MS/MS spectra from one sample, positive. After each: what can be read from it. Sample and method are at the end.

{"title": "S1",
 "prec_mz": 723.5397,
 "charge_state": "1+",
 "peaks": {"723.5430": [4, "C39H77N2NaO6P+ precursor"], "665.4724": 14, "664.4686": [45, "C36H68NNaO6P+"], "541.4788": 29, "540.4758": 100, "146.9821": [17, "C2H5NaO4P+"]}}
ID: Tentatively the lipid SM 34:2;O2 (C39H77N2O6P, [M+Na]+). RT = 16.3 min

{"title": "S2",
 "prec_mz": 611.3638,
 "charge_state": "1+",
 "peaks": {"555.3022": [26, "C36H44O3P+"], "499.2392": [100, "C32H36O3P+"], "443.1773": [12, "C28H28O3P+"]}}
ID: Best ion formula, uncertain: C40H52O3P+. RT = 16.4 min.
Candidates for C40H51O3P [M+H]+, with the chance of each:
  CC(C)(C)c1ccc(OP(Oc2ccc(-c3ccccc3)cc2)Oc2ccc(C(C)(C)C)cc2C(C)(C)C)c(C(C)(C)C)c1 (in silico) 10%
  other 90%

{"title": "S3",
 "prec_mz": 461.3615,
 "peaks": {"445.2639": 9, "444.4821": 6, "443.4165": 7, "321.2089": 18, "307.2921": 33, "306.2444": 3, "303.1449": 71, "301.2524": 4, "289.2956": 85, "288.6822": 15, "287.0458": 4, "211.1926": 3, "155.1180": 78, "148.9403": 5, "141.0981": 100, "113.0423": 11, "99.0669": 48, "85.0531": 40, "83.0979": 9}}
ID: Best ion formula, uncertain: C29H49O4+. A better scan would help confirm this. Much of the strong signal is not assigned to this ion. RT = 16.4 min

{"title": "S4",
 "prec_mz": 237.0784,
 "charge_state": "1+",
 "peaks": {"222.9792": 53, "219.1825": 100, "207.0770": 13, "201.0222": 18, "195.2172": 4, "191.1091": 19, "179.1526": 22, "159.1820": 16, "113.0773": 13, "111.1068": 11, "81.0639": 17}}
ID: Best ion formula, uncertain: C12H14ClN2O+. A better scan would help confirm this. Much of the strong signal is not assigned to this ion. RT = 16.5 min

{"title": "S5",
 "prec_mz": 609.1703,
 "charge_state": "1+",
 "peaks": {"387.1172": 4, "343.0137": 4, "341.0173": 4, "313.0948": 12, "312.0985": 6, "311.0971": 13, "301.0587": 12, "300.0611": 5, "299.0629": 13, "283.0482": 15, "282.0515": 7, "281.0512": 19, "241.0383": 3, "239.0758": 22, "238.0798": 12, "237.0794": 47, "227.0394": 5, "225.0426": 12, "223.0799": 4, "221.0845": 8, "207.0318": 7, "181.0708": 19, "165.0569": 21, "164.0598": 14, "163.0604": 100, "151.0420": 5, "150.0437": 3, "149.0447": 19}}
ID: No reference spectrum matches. No confident formula. Fragments with one fitting formula: 163.0604 C6H11O5+, 149.0447 C5H9O5+. RT = 16.5 min

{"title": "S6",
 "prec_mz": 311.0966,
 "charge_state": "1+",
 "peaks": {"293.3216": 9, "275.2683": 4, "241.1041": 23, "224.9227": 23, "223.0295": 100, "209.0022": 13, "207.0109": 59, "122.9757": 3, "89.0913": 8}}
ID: Reads as siloxane background ion. A better scan would help confirm this. RT = 16.5 min

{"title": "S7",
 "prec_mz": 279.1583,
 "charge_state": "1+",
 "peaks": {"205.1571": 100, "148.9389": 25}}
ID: Ion formula C16H23O4+; adduct and structure open. A better scan would help confirm this. RT = 16.8 min

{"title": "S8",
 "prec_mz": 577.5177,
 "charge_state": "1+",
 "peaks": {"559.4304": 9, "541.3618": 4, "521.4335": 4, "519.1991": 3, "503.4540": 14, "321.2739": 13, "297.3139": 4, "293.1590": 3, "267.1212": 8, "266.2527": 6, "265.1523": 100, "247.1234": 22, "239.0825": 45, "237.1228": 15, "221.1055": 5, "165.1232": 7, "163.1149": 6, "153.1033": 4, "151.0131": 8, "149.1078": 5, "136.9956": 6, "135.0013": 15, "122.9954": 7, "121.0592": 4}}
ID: Best ion formula, uncertain: C37H69O4+. A better scan would help confirm this. Much of the strong signal is not assigned to this ion. RT = 16.8 min

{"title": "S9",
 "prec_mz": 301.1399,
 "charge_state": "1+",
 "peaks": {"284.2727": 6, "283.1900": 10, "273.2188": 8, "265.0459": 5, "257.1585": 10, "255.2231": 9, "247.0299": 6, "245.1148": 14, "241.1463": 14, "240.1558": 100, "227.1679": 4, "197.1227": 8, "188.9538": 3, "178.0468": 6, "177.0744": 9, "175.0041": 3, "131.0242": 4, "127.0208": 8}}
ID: Ion formula C16H22NaO4+; adduct and structure open. Another ion of the same compound would help confirm this. RT = 16.8 min

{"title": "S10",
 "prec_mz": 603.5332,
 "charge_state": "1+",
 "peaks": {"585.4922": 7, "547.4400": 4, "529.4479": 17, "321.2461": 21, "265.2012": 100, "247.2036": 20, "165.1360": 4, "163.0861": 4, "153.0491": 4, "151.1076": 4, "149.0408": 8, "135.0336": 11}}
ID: Best ion formula, uncertain: C39H71O4+. Much of the strong signal is not assigned to this ion. RT = 16.9 min

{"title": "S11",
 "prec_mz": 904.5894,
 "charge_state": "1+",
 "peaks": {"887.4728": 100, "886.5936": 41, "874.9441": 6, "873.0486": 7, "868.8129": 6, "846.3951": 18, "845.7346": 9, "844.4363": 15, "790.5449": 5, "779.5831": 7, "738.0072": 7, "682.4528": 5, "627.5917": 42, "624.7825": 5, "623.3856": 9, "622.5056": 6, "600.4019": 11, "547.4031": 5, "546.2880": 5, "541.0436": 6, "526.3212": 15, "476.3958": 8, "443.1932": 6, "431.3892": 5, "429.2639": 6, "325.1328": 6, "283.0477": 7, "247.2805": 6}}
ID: Best ion formula, uncertain: C47H87NO13P+. Much of the strong signal is not assigned to this ion. RT = 16.9 min

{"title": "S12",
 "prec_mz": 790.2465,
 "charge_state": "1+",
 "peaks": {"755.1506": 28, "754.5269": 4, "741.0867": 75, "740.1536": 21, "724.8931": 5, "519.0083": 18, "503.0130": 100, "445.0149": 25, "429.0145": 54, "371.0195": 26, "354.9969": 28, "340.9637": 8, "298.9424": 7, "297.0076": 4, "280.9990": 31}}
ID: Reads as siloxane background ion. A better scan would help confirm this. RT = 17.0 min

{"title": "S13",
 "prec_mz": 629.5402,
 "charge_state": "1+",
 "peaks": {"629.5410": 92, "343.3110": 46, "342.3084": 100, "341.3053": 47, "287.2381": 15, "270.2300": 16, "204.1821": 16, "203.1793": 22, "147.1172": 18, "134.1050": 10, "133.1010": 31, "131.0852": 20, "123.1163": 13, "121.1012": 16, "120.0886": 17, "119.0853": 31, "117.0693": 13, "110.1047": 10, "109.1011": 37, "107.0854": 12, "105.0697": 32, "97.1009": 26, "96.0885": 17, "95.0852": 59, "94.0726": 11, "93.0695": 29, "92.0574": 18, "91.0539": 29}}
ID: Best ion formula, uncertain: C41H71O4+. Class: Glycerolipids. What was isolated is the M+2 isotope of that ion. RT = 17.1 min

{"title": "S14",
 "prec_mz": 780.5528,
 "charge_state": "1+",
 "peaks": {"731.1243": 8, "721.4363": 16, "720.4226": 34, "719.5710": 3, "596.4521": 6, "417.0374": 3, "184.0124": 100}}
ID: Best ion formula, uncertain: C44H79NO8P+. RT = 17.1 min

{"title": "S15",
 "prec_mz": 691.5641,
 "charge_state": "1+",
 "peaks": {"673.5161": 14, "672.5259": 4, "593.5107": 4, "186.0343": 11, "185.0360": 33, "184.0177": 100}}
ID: Reads as inorganic or metal-containing ion. A better scan would help confirm this. RT = 17.1 min

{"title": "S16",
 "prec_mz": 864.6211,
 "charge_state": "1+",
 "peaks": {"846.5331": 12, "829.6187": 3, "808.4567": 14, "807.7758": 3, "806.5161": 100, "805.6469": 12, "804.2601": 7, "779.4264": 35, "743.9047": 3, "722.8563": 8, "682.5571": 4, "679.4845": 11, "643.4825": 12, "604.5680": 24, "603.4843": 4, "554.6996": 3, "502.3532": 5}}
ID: Best ion formula, uncertain: C46H90NO11S+. A better scan would help confirm this. Much of the strong signal is not assigned to this ion. RT = 17.3 min

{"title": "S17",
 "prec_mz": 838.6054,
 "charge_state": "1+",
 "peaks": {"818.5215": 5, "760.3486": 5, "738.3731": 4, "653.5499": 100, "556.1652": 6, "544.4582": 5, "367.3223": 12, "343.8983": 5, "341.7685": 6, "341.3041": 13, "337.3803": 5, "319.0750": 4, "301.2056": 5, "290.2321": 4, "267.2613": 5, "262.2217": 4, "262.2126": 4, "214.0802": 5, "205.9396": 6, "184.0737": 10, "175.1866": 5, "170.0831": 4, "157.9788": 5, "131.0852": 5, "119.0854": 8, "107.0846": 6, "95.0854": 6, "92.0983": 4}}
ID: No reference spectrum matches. No confident formula. Fragments with one fitting formula: 131.0852 C10H11+, 119.0854 C9H11+, 95.0854 C7H11+. RT = 17.3 min

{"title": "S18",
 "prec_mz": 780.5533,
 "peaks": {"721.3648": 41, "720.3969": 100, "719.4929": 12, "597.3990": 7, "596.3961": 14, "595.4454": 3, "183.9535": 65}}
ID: Best ion formula, uncertain: C44H79NO8P+. A better scan would help confirm this. Much of the strong signal is not assigned to this ion. RT = 17.6 min

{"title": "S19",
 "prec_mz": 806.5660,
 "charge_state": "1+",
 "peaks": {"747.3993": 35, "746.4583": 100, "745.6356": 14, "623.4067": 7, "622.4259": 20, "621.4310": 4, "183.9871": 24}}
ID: Best ion formula, uncertain: C46H81NO8P+. Much of the strong signal is not assigned to this ion. RT = 17.7 min

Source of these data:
Organism: Homo sapiens
MS platform: LTQ Velos ETD
Study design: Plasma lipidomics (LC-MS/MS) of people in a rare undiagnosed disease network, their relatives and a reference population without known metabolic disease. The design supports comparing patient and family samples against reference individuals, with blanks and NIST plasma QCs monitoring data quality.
Material: blood plasma
Clinical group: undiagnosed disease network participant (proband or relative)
Method: LC-MS/MS lipidomics positive mode
Data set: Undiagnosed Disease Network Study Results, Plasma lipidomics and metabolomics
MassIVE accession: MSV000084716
